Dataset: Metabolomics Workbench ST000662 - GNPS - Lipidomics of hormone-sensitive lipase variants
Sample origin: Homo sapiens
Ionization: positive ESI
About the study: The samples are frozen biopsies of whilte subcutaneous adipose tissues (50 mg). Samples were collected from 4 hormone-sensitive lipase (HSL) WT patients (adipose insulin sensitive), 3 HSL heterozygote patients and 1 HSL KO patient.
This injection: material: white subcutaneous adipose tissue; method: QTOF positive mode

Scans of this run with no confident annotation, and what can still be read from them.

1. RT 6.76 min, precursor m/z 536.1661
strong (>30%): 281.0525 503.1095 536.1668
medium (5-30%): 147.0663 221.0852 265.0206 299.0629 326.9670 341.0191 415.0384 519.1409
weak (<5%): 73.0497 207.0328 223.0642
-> Reads as siloxane background ion.

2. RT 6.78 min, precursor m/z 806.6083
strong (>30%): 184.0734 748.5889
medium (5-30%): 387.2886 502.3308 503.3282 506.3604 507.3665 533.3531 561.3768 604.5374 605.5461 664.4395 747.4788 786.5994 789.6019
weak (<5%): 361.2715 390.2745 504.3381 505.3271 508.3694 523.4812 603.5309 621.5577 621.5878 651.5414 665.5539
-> Tentative composition C47H85NO7P+.

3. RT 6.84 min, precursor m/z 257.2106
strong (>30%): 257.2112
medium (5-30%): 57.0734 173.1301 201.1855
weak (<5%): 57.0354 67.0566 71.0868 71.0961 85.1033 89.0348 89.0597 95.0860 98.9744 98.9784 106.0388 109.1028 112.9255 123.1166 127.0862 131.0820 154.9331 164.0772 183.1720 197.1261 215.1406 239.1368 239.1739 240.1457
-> The ion is C15H29O3+.

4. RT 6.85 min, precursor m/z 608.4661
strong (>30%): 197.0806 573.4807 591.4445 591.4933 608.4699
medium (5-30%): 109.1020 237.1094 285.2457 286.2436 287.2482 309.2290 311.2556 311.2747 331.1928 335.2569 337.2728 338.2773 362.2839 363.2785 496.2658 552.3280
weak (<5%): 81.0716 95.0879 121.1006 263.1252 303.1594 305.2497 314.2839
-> Fragments with one fitting formula: 109.1020 C8H13+.

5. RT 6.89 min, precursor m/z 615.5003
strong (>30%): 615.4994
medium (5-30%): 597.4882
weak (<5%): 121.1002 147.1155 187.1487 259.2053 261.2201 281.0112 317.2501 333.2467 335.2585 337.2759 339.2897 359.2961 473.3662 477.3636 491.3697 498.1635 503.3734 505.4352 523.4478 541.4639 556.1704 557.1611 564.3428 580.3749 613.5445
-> Ion C39H67O5+, likely [M+H]+ of C39H66O5; structure open.
Peaks: 187.1487 C14H19+; 259.2053 C18H27O+; 317.2501 C21H33O2+; 335.2585 C21H35O3+; 337.2759 C21H37O3+; 339.2897 C21H39O3+; 359.2961 C24H39O2+; 473.3662 C30H49O4+ (loss of C9H18O); 503.3734 C31H51O5+ (loss of C8H16); 541.4639 C36H61O3+ (loss of C3H6O2); 597.4882 C39H65O4+ (loss of H2O); 615.4994 precursor

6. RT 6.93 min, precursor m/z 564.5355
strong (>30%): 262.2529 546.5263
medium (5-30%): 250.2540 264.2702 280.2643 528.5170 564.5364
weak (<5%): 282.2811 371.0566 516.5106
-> Tentatively the lipid Cer 36:2;O2 (C36H69NO3, [M+H]+).
Peaks: 250.2540 C17H32N+; 262.2529 C18H32N+; 264.2702 C18H34N+; 280.2643 C18H34NO+; 528.5170 C36H66NO+ (loss of 2 H2O); 546.5263 C36H68NO2+ (loss of H2O); 564.5364 precursor

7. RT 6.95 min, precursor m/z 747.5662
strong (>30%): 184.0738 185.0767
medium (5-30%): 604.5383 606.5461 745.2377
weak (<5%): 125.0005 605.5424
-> Candidate ion formulas, none certain: C40H80N2O8P+ (score 0.14, explains 87%). Neutral losses: C2H8NO4P to 606.5461.

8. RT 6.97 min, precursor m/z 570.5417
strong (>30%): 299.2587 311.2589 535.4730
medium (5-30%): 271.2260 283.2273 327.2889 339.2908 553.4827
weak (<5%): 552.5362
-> The ion is C35H72NO4+.
